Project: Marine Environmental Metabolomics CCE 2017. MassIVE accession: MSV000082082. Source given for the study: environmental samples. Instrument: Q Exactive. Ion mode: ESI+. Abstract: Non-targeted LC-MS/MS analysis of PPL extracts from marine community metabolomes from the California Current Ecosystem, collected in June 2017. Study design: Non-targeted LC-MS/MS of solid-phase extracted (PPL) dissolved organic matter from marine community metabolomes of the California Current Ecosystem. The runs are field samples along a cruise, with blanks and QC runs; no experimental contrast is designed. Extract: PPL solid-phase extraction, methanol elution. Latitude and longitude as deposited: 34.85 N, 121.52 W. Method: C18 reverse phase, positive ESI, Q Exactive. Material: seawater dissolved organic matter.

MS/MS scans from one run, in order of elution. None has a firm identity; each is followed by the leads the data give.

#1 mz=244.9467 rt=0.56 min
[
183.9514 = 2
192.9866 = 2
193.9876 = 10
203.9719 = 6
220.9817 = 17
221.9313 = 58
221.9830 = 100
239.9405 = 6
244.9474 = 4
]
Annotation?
Reads as inorganic or metal-containing ion.

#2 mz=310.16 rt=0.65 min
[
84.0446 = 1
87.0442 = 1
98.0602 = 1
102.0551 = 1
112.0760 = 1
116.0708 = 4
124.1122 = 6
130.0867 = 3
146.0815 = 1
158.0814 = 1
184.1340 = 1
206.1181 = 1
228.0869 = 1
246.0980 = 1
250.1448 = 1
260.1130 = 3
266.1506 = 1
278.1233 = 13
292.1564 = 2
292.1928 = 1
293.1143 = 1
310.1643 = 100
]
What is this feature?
Small ions: 146.0815 C6H12NO3+, 130.0867 C6H12NO2+, 124.1122 C8H14N+, 116.0708 C5H10NO2+, 102.0551 C4H8NO2+, 87.0442 C4H7O2+, 84.0446 C4H6NO+.

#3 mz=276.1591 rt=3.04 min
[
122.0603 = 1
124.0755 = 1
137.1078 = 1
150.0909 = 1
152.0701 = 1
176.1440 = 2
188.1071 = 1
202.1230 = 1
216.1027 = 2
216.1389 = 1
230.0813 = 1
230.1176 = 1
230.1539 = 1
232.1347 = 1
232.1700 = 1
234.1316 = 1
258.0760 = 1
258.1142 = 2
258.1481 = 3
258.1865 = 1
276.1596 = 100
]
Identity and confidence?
Small ions: 137.1078 C8H13N2+.

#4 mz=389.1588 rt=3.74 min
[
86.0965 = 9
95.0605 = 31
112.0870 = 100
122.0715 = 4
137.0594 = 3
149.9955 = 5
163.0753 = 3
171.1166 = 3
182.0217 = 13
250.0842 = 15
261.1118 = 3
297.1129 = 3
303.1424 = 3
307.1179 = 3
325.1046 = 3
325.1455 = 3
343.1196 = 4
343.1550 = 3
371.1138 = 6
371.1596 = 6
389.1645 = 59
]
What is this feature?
Small ions: 95.0605 C5H7N2+, 86.0965 C5H12N+.

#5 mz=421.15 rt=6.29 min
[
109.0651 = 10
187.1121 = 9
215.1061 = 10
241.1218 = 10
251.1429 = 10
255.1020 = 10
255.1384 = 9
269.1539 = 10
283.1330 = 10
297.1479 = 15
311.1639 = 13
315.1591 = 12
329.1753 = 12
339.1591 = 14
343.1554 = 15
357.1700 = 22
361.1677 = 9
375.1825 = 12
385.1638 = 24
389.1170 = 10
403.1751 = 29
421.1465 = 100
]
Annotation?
Small ions: 109.0651 C7H9O+.

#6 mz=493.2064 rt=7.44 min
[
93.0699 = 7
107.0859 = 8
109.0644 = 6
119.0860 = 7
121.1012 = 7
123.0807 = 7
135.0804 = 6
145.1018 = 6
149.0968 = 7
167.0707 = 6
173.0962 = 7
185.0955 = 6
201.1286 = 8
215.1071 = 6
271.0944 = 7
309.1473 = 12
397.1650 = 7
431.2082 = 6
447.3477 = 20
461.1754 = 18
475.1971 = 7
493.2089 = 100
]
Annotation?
Small ions: 149.0968 C10H13O+, 145.1018 C11H13+, 121.1012 C9H13+, 119.0860 C9H11+, 107.0859 C8H11+, 93.0699 C7H9+.

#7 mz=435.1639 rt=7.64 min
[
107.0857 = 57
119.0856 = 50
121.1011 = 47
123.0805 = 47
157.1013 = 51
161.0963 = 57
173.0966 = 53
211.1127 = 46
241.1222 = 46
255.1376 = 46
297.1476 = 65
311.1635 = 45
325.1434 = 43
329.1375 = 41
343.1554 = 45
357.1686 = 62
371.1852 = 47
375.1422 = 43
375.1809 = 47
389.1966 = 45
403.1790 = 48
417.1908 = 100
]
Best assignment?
Small ions: 121.1011 C9H13+, 119.0856 C9H11+, 107.0857 C8H11+.

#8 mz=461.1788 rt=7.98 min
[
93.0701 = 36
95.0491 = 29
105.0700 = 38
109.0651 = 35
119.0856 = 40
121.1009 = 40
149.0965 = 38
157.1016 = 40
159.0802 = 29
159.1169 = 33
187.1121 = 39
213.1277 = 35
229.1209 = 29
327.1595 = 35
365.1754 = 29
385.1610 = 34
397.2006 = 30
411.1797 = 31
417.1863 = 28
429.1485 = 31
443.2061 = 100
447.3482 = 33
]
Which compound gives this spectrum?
Small ions: 159.1169 C12H15+, 149.0965 C10H13O+, 121.1009 C9H13+, 119.0856 C9H11+, 109.0651 C7H9O+, 105.0700 C8H9+, 93.0701 C7H9+.
